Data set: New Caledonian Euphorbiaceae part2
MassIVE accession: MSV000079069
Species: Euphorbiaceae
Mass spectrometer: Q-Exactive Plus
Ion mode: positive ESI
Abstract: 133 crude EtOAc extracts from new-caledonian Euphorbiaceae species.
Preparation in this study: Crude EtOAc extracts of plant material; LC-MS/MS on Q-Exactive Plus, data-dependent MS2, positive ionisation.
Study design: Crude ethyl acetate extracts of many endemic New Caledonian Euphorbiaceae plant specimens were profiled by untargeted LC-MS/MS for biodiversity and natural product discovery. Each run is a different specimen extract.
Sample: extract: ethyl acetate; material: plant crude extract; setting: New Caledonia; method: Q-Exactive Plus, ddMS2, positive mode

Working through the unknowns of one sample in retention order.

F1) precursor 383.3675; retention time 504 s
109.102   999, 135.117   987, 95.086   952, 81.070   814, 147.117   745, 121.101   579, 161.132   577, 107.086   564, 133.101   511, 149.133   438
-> By mass alone: 161.132 C12H17+, 149.133 C11H17+, 109.102 C8H13+, 107.086 C8H11+, 95.086 C7H11+, 81.070 C6H9+.

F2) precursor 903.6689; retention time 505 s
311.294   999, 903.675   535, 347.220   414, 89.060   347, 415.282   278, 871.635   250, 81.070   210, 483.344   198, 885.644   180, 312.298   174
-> By mass alone: 89.060 C4H9O2+, 81.070 C6H9+.

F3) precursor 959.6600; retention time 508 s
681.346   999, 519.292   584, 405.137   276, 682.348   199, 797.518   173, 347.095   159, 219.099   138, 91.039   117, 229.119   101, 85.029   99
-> By mass alone: 91.039 C3H7O3+, 85.029 C4H5O2+.

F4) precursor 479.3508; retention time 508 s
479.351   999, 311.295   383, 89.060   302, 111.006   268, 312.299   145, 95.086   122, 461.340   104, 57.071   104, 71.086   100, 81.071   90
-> By mass alone: 95.086 C7H11+, 89.060 C4H9O2+.

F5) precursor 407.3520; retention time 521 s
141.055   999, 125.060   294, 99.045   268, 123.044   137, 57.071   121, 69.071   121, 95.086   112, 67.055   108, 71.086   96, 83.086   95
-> By mass alone: 141.055 C7H9O3+, 125.060 C7H9O2+, 123.044 C7H7O2+, 99.045 C5H7O2+, 95.086 C7H11+, 83.086 C6H11+, 71.086 C5H11+, 69.071 C5H9+, 67.055 C5H7+.

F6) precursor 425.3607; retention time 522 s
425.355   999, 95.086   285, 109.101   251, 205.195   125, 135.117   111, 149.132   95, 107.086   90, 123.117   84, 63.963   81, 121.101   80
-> By mass alone: 149.132 C11H17+, 123.117 C9H15+, 109.101 C8H13+, 107.086 C8H11+, 95.086 C7H11+.

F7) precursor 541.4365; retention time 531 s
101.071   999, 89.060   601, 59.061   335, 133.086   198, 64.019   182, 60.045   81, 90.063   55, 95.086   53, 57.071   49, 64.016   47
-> By mass alone: 101.071 C4H9N2O+, 95.086 C7H11+, 89.060 C4H9O2+, 60.045 C2H6NO+, 59.061 C2H7N2+.

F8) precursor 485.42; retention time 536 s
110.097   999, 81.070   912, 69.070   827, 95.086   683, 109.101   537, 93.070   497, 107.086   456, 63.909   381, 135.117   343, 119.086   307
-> By mass alone: 119.086 C9H11+, 110.097 C7H12N+, 109.101 C8H13+, 107.086 C8H11+, 95.086 C7H11+, 93.070 C7H9+, 81.070 C6H9+, 69.070 C5H9+.
